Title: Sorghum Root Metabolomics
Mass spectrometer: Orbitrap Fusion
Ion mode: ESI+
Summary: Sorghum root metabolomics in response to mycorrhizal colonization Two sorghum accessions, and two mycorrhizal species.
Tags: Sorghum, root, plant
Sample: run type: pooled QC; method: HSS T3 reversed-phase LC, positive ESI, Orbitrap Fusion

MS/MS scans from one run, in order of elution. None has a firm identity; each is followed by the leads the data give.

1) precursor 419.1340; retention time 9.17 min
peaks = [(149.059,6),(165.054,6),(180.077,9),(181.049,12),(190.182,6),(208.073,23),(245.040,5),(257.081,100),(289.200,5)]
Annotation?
Likely formula C21H22O9 ([M+H]+, ion C21H23O9+).
Annotated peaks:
149.059 = C9H9O2+
165.054 = C9H9O3+
181.049 = C9H9O4+
208.073 = C11H12O4+•
257.081 = C15H13O4+

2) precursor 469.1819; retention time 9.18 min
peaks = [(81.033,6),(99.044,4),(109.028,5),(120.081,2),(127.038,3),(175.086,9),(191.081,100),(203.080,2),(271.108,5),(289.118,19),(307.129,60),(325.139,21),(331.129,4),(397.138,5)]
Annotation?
Best ion formula, uncertain: C21H29N2O10+.

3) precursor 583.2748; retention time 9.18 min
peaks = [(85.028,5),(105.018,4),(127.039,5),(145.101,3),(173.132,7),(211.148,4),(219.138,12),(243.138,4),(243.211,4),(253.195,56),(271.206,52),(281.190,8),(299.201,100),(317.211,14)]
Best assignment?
Composition C29H43O12+; not identified further.

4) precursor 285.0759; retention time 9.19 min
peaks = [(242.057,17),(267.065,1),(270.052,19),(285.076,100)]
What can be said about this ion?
Tentatively Acacetin, COc1ccc(-c2cc(=O)c3c(O)cc(O)cc3o2)cc1 or a related isomer (C16H12O5, [M+H]+).
Candidates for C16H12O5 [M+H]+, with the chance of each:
Acacetin, COc1ccc(-c2cc(=O)c3c(O)cc(O)cc3o2)cc1 (0.21)
Genkwanin, COc1cc(O)c2c(=O)cc(-c3ccc(O)cc3)oc2c1 (0.08)
not listed (0.71)
Annotated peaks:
242.057 = C14H10O4+•
270.052 = C15H10O5+•
285.076 = C16H13O5+ (precursor)

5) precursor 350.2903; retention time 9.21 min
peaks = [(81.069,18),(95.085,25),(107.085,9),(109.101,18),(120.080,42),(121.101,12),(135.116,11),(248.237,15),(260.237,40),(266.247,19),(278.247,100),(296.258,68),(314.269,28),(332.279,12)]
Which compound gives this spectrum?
Likely formula C18H39NO5 ([M+H]+, ion C18H40NO5+).
Annotated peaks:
81.069 = C6H9+
95.085 = C7H11+
107.085 = C8H11+
109.101 = C8H13+
120.080 = C8H10N+
121.101 = C9H13+
135.116 = C10H15+
248.237 = C17H30N+
260.237 = C18H30N+ (loss of H10O5)
266.247 = C17H32NO+ (loss of CH8O4)
278.247 = C18H32NO+ (loss of H8O4)
296.258 = C18H34NO2+ (loss of 3 H2O)
314.269 = C18H36NO3+ (loss of 2 H2O)
332.279 = C18H38NO4+ (loss of H2O)

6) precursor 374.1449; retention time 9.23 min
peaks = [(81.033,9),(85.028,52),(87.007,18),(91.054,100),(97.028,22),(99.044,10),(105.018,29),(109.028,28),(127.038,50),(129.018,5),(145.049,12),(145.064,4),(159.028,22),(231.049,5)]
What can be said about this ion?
Tentatively O=C(O)CC(=O)OCC1OC(OCc2ccccc2)C(O)C(O)C1O or a related isomer (C16H20O9, [M+NH4]+). Class: Organooxygen compounds.
Candidates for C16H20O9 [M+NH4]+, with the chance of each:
O=C(O)CC(=O)OCC1OC(OCc2ccccc2)C(O)C(O)C1O (0.56)
not listed (0.44)
Annotated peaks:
81.033 = C5H5O+
85.028 = C4H5O2+
87.007 = C3H3O3+
91.054 = C7H7+
97.028 = C5H5O2+
99.044 = C5H7O2+
105.018 = C3H5O4+
109.028 = C6H5O2+
127.038 = C6H7O3+
129.018 = C5H5O4+
145.049 = C6H9O4+
159.028 = C6H7O5+
231.049 = C9H11O7+

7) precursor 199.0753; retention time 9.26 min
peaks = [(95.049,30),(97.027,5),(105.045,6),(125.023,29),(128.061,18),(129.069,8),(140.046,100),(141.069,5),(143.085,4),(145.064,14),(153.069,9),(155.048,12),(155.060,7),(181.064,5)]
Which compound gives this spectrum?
Best ion formula, uncertain: C13H11O2+. This spectrum alone may not be enough to confirm it. Much of the strong signal is not assigned to this ion.

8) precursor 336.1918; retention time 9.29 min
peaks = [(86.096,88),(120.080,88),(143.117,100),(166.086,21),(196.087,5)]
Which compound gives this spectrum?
Tentatively Gly-Leu-Phe, CC(C)CC(NC(=O)CN)C(=O)NC(Cc1ccccc1)C(=O)O or a related isomer (C17H25N3O4, [M+H]+).
Candidates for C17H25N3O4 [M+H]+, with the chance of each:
Gly-Leu-Phe, CC(C)CC(NC(=O)CN)C(=O)NC(Cc1ccccc1)C(=O)O (0.23)
Gly-Ile-Phe, CCC(C)C(NC(=O)CN)C(=O)NC(Cc1ccccc1)C(=O)O (0.03)
not listed (0.74)
Annotated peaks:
86.096 = C5H12N+
120.080 = C8H10N+
143.117 = C7H15N2O+
166.086 = C9H12NO2+

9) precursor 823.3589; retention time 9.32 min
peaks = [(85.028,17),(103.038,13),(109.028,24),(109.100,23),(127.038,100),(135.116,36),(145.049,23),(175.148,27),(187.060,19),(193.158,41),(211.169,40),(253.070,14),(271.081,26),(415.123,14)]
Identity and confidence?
By mass alone: 145.049 C6H9O4+, 135.116 C10H15+, 127.038 C6H7O3+, 109.100 C8H13+, 109.028 C6H5O2+, 103.038 C4H7O3+, 85.028 C4H5O2+.

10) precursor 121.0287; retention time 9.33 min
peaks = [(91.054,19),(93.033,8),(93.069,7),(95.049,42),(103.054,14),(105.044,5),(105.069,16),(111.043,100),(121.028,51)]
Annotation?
Composition C7H5O2+; not identified further. Much of the strong signal is not assigned to this ion.

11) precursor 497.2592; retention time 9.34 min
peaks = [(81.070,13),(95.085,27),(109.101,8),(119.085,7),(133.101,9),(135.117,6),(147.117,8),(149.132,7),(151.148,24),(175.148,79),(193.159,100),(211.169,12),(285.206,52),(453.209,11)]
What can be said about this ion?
Likely formula C22H40O12 ([M+H]+, ion C22H41O12+).
Annotated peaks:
81.070 = C6H9+
95.085 = C7H11+
109.101 = C8H13+
119.085 = C9H11+
133.101 = C10H13+
135.117 = C10H15+
147.117 = C11H15+
149.132 = C11H17+
151.148 = C11H19+
175.148 = C13H19+
193.159 = C13H21O+
211.169 = C13H23O2+

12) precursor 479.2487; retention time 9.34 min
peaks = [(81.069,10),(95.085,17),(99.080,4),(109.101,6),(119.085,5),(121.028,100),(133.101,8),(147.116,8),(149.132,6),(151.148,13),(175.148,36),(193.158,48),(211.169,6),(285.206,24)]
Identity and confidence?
Best ion formula, uncertain: C22H39O11+. This ion alone may not settle the call.
Annotated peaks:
81.069 = C6H9+
95.085 = C7H11+
99.080 = C6H11O+
109.101 = C8H13+
119.085 = C9H11+
121.028 = C7H5O2+
133.101 = C10H13+
147.116 = C11H15+
149.132 = C11H17+
151.148 = C11H19+
175.148 = C13H19+
193.158 = C13H21O+

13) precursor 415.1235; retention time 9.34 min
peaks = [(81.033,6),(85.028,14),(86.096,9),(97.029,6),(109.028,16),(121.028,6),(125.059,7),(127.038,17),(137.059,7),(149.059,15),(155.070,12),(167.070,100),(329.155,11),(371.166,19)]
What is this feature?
Likely formula C18H22O11 ([M+H]+, ion C18H23O11+).
Annotated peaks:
81.033 = C5H5O+
85.028 = C4H5O2+
97.029 = C5H5O2+
109.028 = C6H5O2+
121.028 = C7H5O2+
125.059 = C7H9O2+
127.038 = C6H7O3+
137.059 = C8H9O2+
149.059 = C9H9O2+
155.070 = C8H11O3+
167.070 = C9H11O3+

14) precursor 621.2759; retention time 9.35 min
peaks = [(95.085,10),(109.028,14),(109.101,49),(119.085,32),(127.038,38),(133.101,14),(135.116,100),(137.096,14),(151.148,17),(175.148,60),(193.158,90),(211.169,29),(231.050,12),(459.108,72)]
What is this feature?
Likely formula C28H44O15 ([M+H]+, ion C28H45O15+).
Annotated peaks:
95.085 = C7H11+
109.028 = C6H5O2+
109.101 = C8H13+
119.085 = C9H11+
127.038 = C6H7O3+
133.101 = C10H13+
135.116 = C10H15+
137.096 = C9H13O+
151.148 = C11H19+
175.148 = C13H19+
193.158 = C13H21O+
211.169 = C13H23O2+
231.050 = C9H11O7+

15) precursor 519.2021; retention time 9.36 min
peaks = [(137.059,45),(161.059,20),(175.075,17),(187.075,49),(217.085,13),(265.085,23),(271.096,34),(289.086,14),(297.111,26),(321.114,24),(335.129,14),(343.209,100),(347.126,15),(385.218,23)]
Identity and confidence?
Best ion formula, uncertain: C30H31O8+.
Annotated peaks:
137.059 = C8H9O2+
161.059 = C10H9O2+
175.075 = C11H11O2+
187.075 = C12H11O2+
217.085 = C13H13O3+
265.085 = C17H13O3+
271.096 = C16H15O4+
297.111 = C18H17O4+
347.126 = C22H19O4+
